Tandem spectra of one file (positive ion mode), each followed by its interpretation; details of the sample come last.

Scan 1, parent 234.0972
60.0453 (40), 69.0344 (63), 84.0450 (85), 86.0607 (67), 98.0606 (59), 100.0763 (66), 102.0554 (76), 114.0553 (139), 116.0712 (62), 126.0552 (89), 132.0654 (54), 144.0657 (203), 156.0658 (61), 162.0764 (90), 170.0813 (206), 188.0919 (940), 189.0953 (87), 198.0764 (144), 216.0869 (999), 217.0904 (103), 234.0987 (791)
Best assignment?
Ion C9H16NO6+, likely [M+H]+ of C9H15NO6; structure open. Class: Carboxylic acids and derivatives. Confidence 0.84. Observed at 226 s.
Fragment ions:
234.0987 C9H16NO6+ (precursor)
216.0869 C9H14NO5+
198.0764 C9H12NO4+
188.0919 C8H14NO4+
170.0813 C8H12NO3+
162.0764 C6H12NO4+
156.0658 C7H10NO3+
144.0657 C6H10NO3+
132.0654 C5H10NO3+
126.0552 C6H8NO2+
116.0712 C5H10NO2+
114.0553 C5H8NO2+
102.0554 C4H8NO2+
100.0763 C5H10NO+
98.0606 C5H8NO+
86.0607 C4H8NO+
84.0450 C4H6NO+
69.0344 C4H5O+
60.0453 C2H6NO+

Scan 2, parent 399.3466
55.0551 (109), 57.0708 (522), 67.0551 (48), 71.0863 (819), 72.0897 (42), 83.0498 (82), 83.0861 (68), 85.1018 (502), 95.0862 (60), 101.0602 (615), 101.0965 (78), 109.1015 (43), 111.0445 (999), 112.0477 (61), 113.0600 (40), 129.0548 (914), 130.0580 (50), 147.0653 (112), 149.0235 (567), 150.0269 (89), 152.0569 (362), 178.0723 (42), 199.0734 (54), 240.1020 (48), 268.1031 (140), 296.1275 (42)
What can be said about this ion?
Ion C24H47O4+, likely [M+H]+ of C24H46O4; structure open. Class: Fatty Acyls. Confidence 0.95. Observed at 229 s.
Structure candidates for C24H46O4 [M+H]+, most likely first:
bis(7-methyloctyl) hexanedioate, CC(C)CCCCCCOC(=O)CCCCC(=O)OCCCCCCC(C)C (0.16)
dinonyl hexanedioate, CCCCCCCCCOC(=O)CCCCC(=O)OCCCCCCCCC (0.03)
other (0.81)
Fragment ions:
147.0653 C6H11O4+
129.0548 C6H9O3+
113.0600 C6H9O2+
111.0445 C6H7O2+
109.1015 C8H13+
101.0965 C6H13O+
101.0602 C5H9O2+
95.0862 C7H11+
85.1018 C6H13+
83.0861 C6H11+
83.0498 C5H7O+
71.0863 C5H11+
67.0551 C5H7+
57.0708 C4H9+
55.0551 C4H7+

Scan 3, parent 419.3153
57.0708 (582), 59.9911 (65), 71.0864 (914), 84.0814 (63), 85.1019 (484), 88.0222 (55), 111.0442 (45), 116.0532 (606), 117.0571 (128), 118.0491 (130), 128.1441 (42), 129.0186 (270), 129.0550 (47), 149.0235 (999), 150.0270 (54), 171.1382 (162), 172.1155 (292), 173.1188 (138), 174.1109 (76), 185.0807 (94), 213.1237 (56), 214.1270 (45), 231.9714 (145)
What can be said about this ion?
Ion C26H43O4+, likely [M+H]+ of C26H42O4; structure open. Class: Benzene and substituted derivatives. Confidence 0.89. Observed at 224 s.
Structure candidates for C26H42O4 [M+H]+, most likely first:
Maxacalcitol, C=C1C(=CC=C2CCCC3(C)C2CCC3C(C)OCCC(C)(C)O)CC(O)CC1O (0.26)
Octyl decyl phthalate, CCCCCCCCCCOC(=O)c1ccccc1C(=O)OCCCCCCCC (0.08)
Diisononyl phthalate, CC(C)CCCCCCOC(=O)c1ccccc1C(=O)OCCCCCCC(C)C (0.07)
Dinonyl phthalate, CCCCCCCCCOC(=O)c1ccccc1C(=O)OCCCCCCCCC (0.03)
other (0.56)
Fragment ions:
185.0807 C9H13O4+
171.1382 C10H19O2+
149.0235 C8H5O3+
129.0550 C6H9O3+
129.0186 C5H5O4+
111.0442 C6H7O2+
85.1019 C6H13+
71.0864 C5H11+
57.0708 C4H9+

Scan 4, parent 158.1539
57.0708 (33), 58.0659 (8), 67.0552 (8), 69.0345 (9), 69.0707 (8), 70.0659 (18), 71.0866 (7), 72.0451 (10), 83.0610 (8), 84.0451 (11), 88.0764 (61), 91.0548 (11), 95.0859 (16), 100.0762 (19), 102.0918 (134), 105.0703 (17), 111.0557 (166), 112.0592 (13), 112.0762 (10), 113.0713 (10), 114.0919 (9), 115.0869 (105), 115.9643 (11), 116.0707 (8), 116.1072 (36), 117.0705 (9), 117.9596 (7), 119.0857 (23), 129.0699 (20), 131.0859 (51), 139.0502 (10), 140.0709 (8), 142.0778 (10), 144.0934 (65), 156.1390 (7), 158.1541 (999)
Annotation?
Ion C9H20NO+, likely [M+H]+ of C9H19NO; structure open. Observed at 223 s.

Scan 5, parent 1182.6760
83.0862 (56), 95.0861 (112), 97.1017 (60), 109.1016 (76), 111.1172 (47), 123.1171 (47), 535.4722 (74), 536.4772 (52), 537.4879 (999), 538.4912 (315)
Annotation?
Small ions: 109.1016 C8H13+, 97.1017 C7H13+, 95.0861 C7H11+, 83.0862 C6H11+. Observed at 225 s.

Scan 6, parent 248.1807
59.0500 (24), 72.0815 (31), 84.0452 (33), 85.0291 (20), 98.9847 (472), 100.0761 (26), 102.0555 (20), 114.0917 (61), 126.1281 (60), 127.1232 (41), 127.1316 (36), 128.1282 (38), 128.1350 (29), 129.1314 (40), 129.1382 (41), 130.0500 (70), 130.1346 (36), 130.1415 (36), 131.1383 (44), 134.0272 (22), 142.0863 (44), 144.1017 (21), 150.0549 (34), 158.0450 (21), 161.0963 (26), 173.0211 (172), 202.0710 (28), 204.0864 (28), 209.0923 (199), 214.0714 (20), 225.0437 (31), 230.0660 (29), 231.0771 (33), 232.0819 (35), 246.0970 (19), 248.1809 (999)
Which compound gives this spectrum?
Small ions: 130.1346 C6H16N3+, 127.1232 C7H15N2+, 126.1281 C8H16N+, 114.0917 C6H12NO+, 100.0761 C5H10NO+, 72.0815 C4H10N+. Observed at 225 s.

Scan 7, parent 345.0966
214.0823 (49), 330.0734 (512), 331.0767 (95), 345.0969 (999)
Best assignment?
The ion is C18H17O7+. Observed at 227 s.

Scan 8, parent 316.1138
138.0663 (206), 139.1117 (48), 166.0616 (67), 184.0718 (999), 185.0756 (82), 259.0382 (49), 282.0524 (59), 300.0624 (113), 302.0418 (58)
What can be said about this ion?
Precursor loses C5H8O4 to 184.0718. Small ions: 138.0663 C6H8N3O+. Tentative formulas, best first: C12H18N3O7+ (score 0.43, explains 47%). Observed at 221 s.

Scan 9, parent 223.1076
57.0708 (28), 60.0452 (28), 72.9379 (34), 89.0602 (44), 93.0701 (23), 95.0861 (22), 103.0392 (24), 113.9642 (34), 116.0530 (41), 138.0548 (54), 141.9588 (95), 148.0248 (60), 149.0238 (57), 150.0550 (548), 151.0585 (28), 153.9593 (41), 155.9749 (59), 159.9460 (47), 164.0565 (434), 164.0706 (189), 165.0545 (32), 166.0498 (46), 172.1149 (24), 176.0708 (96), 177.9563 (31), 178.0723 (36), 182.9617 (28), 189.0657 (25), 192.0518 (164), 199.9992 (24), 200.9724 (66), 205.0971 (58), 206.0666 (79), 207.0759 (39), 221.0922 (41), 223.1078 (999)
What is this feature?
Ion formula probably C11H15N2O3+. Observed at 222 s.

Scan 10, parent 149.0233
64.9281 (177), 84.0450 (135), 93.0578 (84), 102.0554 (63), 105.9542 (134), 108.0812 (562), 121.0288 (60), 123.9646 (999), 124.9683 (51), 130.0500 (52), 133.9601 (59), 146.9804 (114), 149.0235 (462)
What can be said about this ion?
Ion formula probably C8H5O3+. Possibly formed in the source. Much of the strong signal is not assigned to this ion. Observed at 230 s.

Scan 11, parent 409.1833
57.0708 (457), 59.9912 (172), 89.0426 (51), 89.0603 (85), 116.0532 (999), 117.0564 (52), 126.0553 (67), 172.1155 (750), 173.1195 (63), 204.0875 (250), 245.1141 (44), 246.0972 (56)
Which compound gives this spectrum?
Small ions: 126.0553 C6H8NO2+, 89.0603 C4H9O2+. Observed at 218 s.

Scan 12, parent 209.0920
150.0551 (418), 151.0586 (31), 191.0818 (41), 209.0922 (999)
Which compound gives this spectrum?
Ion C10H13N2O3+, likely [M+H]+ of C10H12N2O3; structure open. Confidence 0.74. Observed at 228 s.
Fragment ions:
209.0922 C10H13N2O3+ (precursor)
191.0818 C10H11N2O2+
150.0551 C8H8NO2+

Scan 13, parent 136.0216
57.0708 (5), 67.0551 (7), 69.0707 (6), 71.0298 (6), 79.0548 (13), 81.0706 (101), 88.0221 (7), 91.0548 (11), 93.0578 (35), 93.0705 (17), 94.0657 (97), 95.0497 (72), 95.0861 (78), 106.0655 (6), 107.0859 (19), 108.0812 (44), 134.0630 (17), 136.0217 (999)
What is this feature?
Ion formula probably C7H6NS+. This spectrum alone may not be enough to confirm it. Observed at 227 s.

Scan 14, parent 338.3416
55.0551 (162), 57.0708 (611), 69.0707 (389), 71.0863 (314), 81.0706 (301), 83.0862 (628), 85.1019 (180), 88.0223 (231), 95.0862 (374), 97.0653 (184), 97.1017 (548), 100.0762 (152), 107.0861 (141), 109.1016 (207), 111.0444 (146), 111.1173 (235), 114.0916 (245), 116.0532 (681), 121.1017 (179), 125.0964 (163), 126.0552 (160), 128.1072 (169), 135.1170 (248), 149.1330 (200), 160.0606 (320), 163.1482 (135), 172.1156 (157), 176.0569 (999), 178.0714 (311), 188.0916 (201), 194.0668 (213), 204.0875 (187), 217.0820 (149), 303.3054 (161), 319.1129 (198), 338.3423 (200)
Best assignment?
The ion is C22H44NO+. Class: Fatty Acyls. Confidence 1.00. Observed at 221 s.
Fragment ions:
338.3423 C22H44NO+ (precursor)
303.3054 C22H39+
163.1482 C12H19+
149.1330 C11H17+
135.1170 C10H15+
128.1072 C7H14NO+
125.0964 C8H13O+
121.1017 C9H13+
114.0916 C6H12NO+
111.1173 C8H15+
109.1016 C8H13+
107.0861 C8H11+
100.0762 C5H10NO+
97.1017 C7H13+
97.0653 C6H9O+
95.0862 C7H11+
85.1019 C6H13+
83.0862 C6H11+
81.0706 C6H9+
71.0863 C5H11+
69.0707 C5H9+
57.0708 C4H9+
55.0551 C4H7+

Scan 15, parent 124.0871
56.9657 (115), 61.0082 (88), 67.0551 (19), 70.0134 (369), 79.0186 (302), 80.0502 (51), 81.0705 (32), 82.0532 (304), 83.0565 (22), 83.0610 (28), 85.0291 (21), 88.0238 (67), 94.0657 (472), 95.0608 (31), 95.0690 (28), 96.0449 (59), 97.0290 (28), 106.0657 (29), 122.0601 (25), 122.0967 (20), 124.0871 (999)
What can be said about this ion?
Ion formula probably C6H10N3+. This spectrum alone may not be enough to confirm it. Observed at 222 s.

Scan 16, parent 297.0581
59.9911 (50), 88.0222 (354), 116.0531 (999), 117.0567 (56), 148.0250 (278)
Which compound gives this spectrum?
The ion is C13H11FN4NaS+. This scan alone may not settle the call. Observed at 228 s.

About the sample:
Organism or sample type: Streptomyces nojiriensis
Instrument: Q Exactive HF
Sample metadata: genotype: wild type; strain: JCM 3382; genome: CP071139; material: culture extract
Study: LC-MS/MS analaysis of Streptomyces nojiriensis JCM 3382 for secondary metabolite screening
